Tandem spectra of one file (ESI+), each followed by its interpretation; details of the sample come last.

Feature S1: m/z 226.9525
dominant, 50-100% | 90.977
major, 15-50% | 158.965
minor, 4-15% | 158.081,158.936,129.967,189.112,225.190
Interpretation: Likely inorganic or metal-containing ion. RT 13.9 min.

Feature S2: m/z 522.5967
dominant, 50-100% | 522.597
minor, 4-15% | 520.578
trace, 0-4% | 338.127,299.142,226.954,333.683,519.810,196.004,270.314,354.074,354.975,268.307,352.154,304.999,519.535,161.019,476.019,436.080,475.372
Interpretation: Best ion formula, uncertain: C36H76N+. RT 14.0 min.

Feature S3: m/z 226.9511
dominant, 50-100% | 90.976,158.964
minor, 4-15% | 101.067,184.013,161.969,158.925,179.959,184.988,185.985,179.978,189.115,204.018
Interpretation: Probably not a sample metabolite as such: salt cluster ion, C3H3O6Na4+. This scan alone may not settle the call. RT 14.0 min.

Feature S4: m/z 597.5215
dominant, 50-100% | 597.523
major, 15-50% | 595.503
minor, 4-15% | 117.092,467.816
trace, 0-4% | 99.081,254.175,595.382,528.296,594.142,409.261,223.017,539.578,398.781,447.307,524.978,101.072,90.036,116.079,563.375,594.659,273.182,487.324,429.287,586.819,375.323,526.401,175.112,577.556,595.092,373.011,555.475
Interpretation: Best ion formula, uncertain: C40H69O3+. Another ion of the same compound would help confirm this. RT 14.0 min.

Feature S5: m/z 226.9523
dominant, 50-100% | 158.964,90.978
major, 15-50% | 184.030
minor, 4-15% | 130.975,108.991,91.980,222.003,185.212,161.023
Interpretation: Probably not a sample metabolite as such: salt cluster ion, C3H3O6Na4+. This scan alone may not settle the call. RT 14.1 min.

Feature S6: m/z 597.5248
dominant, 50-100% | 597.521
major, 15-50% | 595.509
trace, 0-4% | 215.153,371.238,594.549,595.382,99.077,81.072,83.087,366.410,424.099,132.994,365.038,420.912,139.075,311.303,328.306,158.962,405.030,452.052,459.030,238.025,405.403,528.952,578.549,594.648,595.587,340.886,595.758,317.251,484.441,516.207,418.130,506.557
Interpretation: Best ion formula, uncertain: C40H69O3+. Another ion of the same compound would help confirm this. RT 14.1 min.

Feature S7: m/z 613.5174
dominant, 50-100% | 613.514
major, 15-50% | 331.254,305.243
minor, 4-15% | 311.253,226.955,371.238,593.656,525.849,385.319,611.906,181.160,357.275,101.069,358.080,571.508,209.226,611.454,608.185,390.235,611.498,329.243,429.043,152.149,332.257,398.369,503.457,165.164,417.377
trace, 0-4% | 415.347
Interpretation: Main product ions: 357.275 C22H38NaO2+, 329.243 C20H34NaO2+, 311.253 C17H36NaO3+, 305.243 C18H34NaO2+, 209.226 C15H29+, 181.160 C12H21O+. Best ion formula, uncertain: C38H70NaO4+. RT 14.1 min.

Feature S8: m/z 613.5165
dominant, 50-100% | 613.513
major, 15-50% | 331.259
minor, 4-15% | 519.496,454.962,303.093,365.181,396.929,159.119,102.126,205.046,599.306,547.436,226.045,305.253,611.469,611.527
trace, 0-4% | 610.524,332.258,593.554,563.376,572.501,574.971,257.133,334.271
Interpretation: Best ion formula, uncertain: C40H69O4+. This scan alone may not settle the call. RT 14.1 min.

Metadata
Acquired on: maXis
Run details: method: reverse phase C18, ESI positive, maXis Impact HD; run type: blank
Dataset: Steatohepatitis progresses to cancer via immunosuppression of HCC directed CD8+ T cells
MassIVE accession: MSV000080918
